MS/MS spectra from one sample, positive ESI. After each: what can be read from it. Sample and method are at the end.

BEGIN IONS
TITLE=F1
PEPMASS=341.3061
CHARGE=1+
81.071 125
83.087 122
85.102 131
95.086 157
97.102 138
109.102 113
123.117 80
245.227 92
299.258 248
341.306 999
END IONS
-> The ion is C21H41O3+. Possibly formed in the source. Confidence 0.99. It comes off at 13.5 min. Collision energy 25.
Annotated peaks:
81.071 C6H9+
83.087 C6H11+
85.102 C6H13+
95.086 C7H11+
97.102 C7H13+
109.102 C8H13+
123.117 C9H15+
341.306 C21H41O3+ (precursor)

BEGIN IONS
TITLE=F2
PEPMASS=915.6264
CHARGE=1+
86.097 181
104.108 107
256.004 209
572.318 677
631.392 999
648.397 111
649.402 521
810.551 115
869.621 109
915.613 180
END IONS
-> Precursor loses CH2O2 to 869.621. Low-mass fragments fit 104.108 C5H14NO+, 86.097 C5H12N+. No confident formula. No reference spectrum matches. It comes off at 13.5 min. Collision energy 25.

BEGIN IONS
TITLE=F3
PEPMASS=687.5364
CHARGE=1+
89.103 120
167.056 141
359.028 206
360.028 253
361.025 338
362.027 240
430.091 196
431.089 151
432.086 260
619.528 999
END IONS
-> The ion is C41H76KO5+. Another ion of the same compound would help confirm this. It comes off at 13.6 min. Collision energy 25.

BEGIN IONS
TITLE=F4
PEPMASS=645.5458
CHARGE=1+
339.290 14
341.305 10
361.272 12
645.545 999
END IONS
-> The ion is C39H74NaO5+. This scan alone may not settle the call. It comes off at 13.6 min. Collision energy 25.

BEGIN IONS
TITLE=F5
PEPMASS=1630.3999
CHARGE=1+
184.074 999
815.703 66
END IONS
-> Probably SM 42:1;O2, C47H95N2O6P, as [2M+H]+. Another ion of the same compound would help confirm this. Confidence 0.79. It comes off at 13.6 min. Collision energy 25.

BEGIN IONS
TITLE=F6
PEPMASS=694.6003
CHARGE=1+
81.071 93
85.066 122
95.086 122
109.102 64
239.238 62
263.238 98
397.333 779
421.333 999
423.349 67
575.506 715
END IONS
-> The ion is C42H80NO6+. Class: Glycerolipids. Confidence 0.98. It comes off at 13.6 min. Collision energy 25.
Annotated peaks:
81.071 C6H9+
85.066 C5H9O+
95.086 C7H11+
109.102 C8H13+
263.238 C18H31O+
397.333 C24H45O4+
423.349 C26H47O4+
575.506 C37H67O4+

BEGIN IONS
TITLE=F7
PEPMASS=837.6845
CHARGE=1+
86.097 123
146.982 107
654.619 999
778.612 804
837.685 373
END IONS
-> Probably SM 42:1;O2, C47H95N2O6P, as [M+Na]+. Confidence 0.84. It comes off at 13.6 min. Collision energy 25.
Annotated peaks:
86.097 C5H12N+
146.982 C2H5NaO4P+
654.619 C42H81NNaO2+
778.612 C44H86NNaO6P+ loss of C3H9N
837.685 C47H95N2NaO6P+ (precursor)

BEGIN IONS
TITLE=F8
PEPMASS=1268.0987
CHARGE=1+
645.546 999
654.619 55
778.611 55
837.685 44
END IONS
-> Tentative composition C78H148NaO10+. Much of the strong signal is not assigned to this ion. It comes off at 13.6 min. Collision energy 25.

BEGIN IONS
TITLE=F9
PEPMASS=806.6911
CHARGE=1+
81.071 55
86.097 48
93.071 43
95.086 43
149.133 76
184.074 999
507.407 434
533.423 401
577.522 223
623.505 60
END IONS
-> Tentatively the lipid PC O-38:0 (C46H94NO7P, [M+H]+). The selected precursor is its M+2 isotope peak. Confidence 0.50. It comes off at 13.6 min. Collision energy 25.

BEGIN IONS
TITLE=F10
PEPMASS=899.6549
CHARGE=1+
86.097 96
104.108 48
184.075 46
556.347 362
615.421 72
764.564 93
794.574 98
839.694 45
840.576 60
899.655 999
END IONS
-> Low-mass fragments fit 104.108 C5H14NO+, 86.097 C5H12N+. No confident formula. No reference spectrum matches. It comes off at 13.6 min. Collision energy 25.

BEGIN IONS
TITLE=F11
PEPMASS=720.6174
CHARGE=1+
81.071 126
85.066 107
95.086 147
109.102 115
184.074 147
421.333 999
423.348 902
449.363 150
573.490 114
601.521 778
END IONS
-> The ion is C44H82NO6+. It comes off at 13.6 min. Collision energy 25.

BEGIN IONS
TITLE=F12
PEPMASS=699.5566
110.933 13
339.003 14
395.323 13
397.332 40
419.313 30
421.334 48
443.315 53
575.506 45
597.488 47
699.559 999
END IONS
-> Tentative composition C42H76NaO6+. It comes off at 13.6 min. Collision energy 25.
Annotated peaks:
397.332 C22H46NaO4+
443.315 C26H44NaO4+
597.488 C37H66NaO4+
699.559 C42H76NaO6+ (precursor)

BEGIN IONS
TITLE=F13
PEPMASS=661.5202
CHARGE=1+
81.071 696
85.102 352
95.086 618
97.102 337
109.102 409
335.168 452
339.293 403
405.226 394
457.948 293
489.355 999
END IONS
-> Tentative composition C39H74KO5+. Class: Glycerolipids. Another ion of the same compound would help confirm this. Confidence 0.88. It comes off at 13.7 min. Collision energy 25.
Annotated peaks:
81.071 C6H9+
85.102 C6H13+
95.086 C7H11+
97.102 C7H13+
109.102 C8H13+
339.293 C21H39O3+

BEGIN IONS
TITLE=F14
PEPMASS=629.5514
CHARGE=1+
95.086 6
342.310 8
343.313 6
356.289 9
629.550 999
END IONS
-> The ion is C39H74NaO4+. Another ion of the same compound would help confirm this. It comes off at 13.7 min. Collision energy 25.

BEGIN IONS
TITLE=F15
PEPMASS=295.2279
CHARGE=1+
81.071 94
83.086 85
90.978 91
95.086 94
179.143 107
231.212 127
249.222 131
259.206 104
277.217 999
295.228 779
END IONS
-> The ion is C18H31O3+. It comes off at 13.7 min. Collision energy 25.

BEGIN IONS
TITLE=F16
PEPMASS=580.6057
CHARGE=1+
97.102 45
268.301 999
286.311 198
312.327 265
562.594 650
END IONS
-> Ion C38H78NO2+, likely [M+H]+ of C38H77NO2; structure open. It comes off at 13.7 min. Collision energy 25.

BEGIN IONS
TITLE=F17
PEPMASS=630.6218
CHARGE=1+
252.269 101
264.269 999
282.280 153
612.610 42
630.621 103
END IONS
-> The ion is C42H80NO2+. Another ion of the same compound would help confirm this. It comes off at 13.8 min. Collision energy 25.

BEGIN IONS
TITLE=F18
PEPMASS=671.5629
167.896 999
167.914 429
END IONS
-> The ion is C41H76NaO5+. This scan alone may not settle the call. The spectrum may be mixed. It comes off at 13.8 min. Collision energy 25.

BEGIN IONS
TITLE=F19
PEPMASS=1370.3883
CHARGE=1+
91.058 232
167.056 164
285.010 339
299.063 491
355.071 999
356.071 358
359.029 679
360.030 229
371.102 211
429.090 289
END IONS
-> Reads as siloxane background ion. Confidence 0.95. It comes off at 13.8 min. Collision energy 25.

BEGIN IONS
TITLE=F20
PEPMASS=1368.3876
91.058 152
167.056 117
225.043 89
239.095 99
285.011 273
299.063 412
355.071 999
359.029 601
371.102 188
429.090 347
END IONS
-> Reads as siloxane background ion. Confidence 0.95. It comes off at 13.8 min. Collision energy 25.

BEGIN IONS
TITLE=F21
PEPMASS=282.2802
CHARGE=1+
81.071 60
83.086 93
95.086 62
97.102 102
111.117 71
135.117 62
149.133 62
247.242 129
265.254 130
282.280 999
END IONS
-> The ion is C18H36NO+. Class: Fatty Acyls. Confidence 1.00. It comes off at 13.8 min. Collision energy 25.
Annotated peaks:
81.071 C6H9+
83.086 C6H11+
95.086 C7H11+
97.102 C7H13+
111.117 C8H15+
135.117 C10H15+
149.133 C11H17+
265.254 C18H33O+ loss of NH3
282.280 C18H36NO+ (precursor)

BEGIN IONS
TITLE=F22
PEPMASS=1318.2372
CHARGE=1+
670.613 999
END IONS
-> The ion is C84H162N2NaO6+. Another ion of the same compound would help confirm this. Much of the strong signal is not assigned to this ion. It comes off at 13.8 min. Collision energy 25.

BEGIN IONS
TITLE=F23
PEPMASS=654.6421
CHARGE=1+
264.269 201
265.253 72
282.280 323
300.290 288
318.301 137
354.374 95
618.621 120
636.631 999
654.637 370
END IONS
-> Tentative composition C41H84NO4+. The call may need more than this one scan. Confidence 0.54. It comes off at 13.8 min. Collision energy 25.
Annotated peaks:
618.621 C41H80NO2+ loss of 2 H2O
636.631 C41H82NO3+ loss of H2O
654.637 C41H84NO4+ (precursor)

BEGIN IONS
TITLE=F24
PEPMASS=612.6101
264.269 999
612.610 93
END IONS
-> The ion is C42H78NO+. Another ion of the same compound would help confirm this. It comes off at 13.8 min. Collision energy 25.

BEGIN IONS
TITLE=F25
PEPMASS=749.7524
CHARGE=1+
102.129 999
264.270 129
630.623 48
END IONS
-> Low-mass fragments fit 102.129 C6H16N+. Tentative formulas, best first: C48H97N2O3+ 0.48. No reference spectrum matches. It comes off at 13.8 min. Collision energy 25.

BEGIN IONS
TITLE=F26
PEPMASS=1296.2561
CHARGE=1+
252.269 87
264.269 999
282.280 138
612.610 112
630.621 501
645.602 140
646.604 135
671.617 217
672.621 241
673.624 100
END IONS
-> The ion is C84H163N2O6+. Much of the strong signal is not assigned to this ion. It comes off at 13.8 min. Collision energy 25.

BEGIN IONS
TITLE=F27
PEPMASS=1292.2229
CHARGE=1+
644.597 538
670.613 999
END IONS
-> Tentative composition C84H159N2O6+. Another ion of the same compound would help confirm this. Much of the strong signal is not assigned to this ion. It comes off at 13.8 min. Collision energy 25.

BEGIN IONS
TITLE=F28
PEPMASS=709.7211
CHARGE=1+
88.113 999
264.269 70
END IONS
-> Low-mass fragments fit 88.113 C5H14N+. Tentative formulas, best first: C45H93N2O3+ 0.26. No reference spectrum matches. It comes off at 13.8 min. Collision energy 25.

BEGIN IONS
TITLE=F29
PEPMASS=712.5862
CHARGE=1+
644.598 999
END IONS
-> Tentative formulas, best first: C40H78N3O7+ 0.09. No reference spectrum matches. It comes off at 13.8 min. Collision energy 25.

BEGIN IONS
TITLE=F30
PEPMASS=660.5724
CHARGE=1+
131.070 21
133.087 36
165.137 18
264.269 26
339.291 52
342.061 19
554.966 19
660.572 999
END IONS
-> Tentatively the lipid Cer 40:1;O2 (C40H79NO3, [M+K]+). Another ion of the same compound would help confirm this. Confidence 0.51. It comes off at 13.8 min. Collision energy 25.
Annotated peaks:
131.070 C6H11O3+
339.291 C21H39O3+
660.572 C40H79KNO3+ (precursor)

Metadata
Instrument: Thermo Q Exactive Plus Orbitrap
Run type: pooled QC
Method: positive mode, reversed phase C18
Run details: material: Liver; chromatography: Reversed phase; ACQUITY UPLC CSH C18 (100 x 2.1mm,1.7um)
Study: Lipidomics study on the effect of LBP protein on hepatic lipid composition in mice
